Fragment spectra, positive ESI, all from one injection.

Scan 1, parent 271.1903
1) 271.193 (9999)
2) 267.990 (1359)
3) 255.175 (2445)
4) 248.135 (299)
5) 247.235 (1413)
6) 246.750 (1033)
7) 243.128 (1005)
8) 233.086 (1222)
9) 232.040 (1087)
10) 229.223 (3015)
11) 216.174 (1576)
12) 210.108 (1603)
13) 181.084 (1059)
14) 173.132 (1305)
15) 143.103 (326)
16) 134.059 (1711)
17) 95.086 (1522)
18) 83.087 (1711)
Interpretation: Tentative composition C15H27O4+. Another ion of the same compound would help confirm this. Observed at 2.6 min.

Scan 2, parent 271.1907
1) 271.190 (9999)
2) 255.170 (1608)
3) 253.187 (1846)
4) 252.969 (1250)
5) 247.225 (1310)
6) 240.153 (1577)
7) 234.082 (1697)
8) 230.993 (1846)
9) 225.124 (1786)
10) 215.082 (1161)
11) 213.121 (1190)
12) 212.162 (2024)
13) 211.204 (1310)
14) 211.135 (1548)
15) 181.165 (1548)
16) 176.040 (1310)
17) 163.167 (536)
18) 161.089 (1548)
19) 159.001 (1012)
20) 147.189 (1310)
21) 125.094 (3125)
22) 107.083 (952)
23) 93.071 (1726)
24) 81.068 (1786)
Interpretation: Tentative composition C15H27O4+. Another ion of the same compound would help confirm this. Some main peaks are unassigned, so the spectrum may be mixed. Observed at 3.2 min.

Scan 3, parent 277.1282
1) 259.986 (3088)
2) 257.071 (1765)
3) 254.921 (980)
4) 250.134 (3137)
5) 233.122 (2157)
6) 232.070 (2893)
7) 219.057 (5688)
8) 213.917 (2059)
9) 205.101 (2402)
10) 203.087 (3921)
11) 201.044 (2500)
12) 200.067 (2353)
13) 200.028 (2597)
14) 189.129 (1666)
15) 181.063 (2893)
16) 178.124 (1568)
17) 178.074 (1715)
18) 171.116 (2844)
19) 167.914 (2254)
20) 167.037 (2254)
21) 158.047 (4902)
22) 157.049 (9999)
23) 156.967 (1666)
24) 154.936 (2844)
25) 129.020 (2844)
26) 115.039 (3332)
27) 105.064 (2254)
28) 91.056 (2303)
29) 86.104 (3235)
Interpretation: Tentatively Triethyl citrate, CCOC(=O)CC(O)(CC(=O)OCC)C(=O)OCC (C12H20O7, [M+H]+). Some main peaks are unassigned, so the spectrum may be mixed. Observed at 2.5 min.

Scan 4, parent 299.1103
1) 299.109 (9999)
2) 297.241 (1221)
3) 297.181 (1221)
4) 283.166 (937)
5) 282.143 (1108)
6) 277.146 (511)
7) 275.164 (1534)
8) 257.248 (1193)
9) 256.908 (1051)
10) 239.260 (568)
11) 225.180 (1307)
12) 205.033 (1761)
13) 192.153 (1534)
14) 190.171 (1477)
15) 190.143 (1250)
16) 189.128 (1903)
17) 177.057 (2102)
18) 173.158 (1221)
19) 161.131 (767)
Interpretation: The ion is C12H20NaO7+. Another ion of the same compound would help confirm this. Some main peaks are unassigned, so the spectrum may be mixed. Observed at 2.7 min.

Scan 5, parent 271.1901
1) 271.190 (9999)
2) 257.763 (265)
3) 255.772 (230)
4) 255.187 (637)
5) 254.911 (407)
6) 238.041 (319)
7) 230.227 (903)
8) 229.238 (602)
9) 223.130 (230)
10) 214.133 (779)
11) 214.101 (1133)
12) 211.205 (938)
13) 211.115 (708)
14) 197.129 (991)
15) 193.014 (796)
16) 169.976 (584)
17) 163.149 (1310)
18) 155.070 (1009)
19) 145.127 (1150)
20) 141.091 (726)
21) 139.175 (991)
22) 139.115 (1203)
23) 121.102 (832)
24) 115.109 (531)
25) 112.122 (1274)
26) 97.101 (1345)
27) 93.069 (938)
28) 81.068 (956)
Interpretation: Tentative composition C15H27O4+. Observed at 2.0 min.

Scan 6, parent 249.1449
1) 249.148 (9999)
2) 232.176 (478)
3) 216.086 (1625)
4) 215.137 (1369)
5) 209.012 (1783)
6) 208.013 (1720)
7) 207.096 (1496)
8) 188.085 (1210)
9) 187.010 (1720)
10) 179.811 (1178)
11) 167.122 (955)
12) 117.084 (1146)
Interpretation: Tentative composition C13H22NaO3+. Another ion of the same compound would help confirm this. Some main peaks are unassigned, so the spectrum may be mixed. Observed at 2.7 min.

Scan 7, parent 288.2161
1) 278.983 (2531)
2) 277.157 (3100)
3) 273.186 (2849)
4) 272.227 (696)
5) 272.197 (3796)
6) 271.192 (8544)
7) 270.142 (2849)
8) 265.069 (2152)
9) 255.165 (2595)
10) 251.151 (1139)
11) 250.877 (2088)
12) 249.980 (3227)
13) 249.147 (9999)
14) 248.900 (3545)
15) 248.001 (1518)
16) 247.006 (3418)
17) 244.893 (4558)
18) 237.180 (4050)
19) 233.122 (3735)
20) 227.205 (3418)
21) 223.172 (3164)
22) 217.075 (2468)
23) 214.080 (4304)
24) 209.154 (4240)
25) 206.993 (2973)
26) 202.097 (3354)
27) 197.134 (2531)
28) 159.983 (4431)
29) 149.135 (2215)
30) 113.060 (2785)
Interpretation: Tentative composition C15H30NO4+. Some main peaks are unassigned, so the spectrum may be mixed. Observed at 2.7 min.

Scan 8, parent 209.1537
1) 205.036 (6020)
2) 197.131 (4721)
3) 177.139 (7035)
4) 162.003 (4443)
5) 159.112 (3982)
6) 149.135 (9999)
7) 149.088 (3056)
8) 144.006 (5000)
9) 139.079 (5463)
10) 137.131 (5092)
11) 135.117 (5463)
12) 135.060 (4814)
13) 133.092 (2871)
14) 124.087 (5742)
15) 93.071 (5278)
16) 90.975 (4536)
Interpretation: The ion is C13H21O2+. A better scan would help confirm this. Some main peaks are unassigned, so the spectrum may be mixed. Observed at 2.0 min.

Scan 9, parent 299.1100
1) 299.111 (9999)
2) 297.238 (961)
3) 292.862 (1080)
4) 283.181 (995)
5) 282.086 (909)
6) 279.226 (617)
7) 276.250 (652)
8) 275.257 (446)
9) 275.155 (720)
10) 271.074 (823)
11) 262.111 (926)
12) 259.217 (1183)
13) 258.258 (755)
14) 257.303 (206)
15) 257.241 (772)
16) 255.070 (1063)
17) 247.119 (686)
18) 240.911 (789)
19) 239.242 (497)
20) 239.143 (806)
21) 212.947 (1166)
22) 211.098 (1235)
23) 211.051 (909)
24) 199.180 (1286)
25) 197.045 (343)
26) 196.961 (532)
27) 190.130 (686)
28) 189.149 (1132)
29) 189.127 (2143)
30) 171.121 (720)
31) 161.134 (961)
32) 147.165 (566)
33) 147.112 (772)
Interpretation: The ion is C12H20NaO7+. Another ion of the same compound would help confirm this. Observed at 3.2 min.

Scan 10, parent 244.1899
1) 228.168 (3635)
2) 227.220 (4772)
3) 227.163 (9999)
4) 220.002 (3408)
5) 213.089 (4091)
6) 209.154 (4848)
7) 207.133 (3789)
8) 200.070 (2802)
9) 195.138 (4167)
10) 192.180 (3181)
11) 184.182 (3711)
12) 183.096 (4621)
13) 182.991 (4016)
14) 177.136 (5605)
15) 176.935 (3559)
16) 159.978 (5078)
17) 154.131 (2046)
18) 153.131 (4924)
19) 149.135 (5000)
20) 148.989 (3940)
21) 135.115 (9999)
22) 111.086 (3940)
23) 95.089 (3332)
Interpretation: Tentative composition C13H26NO3+. Some main peaks are unassigned, so the spectrum may be mixed. Observed at 2.6 min.

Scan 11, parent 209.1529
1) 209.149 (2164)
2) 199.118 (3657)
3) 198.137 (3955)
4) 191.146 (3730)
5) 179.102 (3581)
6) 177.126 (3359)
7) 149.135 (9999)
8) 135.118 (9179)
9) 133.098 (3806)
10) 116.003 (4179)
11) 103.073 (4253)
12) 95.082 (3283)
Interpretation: Tentative composition C13H21O2+. Some main peaks are unassigned, so the spectrum may be mixed. Observed at 2.7 min.

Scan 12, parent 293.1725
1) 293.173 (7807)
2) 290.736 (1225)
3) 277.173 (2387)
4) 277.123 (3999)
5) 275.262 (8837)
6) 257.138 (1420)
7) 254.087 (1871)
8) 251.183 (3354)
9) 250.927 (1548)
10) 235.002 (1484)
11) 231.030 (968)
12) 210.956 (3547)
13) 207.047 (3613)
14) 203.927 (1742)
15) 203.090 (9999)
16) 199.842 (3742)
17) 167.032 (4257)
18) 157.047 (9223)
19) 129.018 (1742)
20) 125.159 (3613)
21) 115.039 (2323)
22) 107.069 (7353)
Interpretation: Tentative composition C15H26NaO4+. Another ion of the same compound would help confirm this. Some main peaks are unassigned, so the spectrum may be mixed. Observed at 2.8 min.

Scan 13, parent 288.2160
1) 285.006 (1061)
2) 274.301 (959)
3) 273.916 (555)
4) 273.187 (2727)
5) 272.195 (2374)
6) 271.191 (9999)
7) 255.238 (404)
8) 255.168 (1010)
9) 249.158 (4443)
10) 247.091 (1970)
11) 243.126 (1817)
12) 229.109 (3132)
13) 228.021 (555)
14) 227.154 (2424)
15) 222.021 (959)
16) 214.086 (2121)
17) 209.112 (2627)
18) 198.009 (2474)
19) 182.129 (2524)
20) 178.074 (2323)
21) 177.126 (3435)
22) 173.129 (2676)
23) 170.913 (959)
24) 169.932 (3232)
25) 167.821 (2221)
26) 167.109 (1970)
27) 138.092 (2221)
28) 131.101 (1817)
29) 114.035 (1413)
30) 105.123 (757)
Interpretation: Tentative composition C15H30NO4+. Some main peaks are unassigned, so the spectrum may be mixed. Observed at 2.2 min.

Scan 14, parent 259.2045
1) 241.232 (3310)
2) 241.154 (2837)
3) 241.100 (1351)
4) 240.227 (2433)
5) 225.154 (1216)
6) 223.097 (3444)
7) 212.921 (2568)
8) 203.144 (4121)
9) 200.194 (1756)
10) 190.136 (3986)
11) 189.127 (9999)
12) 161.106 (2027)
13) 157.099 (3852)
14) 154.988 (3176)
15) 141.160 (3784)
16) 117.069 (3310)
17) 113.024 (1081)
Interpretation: Tentative composition C18H27O+. A better scan would help confirm this. Some main peaks are unassigned, so the spectrum may be mixed. Observed at 2.5 min.

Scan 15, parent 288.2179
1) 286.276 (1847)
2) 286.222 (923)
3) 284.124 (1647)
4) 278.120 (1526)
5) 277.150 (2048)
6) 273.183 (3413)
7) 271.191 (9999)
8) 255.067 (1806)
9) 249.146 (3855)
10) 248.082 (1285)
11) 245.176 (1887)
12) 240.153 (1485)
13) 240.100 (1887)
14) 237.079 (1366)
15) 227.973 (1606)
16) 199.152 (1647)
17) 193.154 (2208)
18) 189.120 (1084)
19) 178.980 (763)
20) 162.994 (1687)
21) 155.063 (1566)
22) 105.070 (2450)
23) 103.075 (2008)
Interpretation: Tentative composition C15H30NO4+. Some main peaks are unassigned, so the spectrum may be mixed. Observed at 3.2 min.

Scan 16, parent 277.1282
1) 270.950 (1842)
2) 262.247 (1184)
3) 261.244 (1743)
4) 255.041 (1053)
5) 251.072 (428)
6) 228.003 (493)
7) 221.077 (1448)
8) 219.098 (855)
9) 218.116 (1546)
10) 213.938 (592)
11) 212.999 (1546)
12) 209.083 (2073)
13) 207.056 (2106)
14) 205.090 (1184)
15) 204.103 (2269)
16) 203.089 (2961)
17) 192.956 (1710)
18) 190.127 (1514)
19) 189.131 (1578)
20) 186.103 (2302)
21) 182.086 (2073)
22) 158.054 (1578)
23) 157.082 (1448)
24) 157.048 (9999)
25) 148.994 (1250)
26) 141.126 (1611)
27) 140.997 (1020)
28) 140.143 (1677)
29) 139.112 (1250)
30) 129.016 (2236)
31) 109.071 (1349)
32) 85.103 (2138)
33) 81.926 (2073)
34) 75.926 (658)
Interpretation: Tentatively Triethyl citrate, CCOC(=O)CC(O)(CC(=O)OCC)C(=O)OCC (C12H20O7, [M+H]+). Some main peaks are unassigned, so the spectrum may be mixed. Observed at 3.3 min.

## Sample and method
Species named by the depositors: Homo sapiens
Instrument: maXis
Study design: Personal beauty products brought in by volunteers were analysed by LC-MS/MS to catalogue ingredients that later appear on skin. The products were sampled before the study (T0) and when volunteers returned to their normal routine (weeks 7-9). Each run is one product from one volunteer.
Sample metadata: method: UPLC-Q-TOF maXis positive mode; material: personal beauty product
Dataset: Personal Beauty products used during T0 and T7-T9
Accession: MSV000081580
